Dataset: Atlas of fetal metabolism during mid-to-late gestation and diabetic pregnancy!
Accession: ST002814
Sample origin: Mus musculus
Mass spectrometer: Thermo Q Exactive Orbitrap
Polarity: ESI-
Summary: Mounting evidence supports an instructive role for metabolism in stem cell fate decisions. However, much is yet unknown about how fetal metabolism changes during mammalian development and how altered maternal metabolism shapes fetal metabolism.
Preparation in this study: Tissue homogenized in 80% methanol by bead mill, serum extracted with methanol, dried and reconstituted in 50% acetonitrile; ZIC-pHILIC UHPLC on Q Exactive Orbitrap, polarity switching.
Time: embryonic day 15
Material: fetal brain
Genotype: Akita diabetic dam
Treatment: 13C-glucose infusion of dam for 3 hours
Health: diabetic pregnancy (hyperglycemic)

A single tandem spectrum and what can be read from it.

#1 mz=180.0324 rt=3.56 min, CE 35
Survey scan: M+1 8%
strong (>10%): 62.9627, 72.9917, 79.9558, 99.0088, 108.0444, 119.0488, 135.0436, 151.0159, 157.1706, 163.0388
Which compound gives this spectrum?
No annotation.
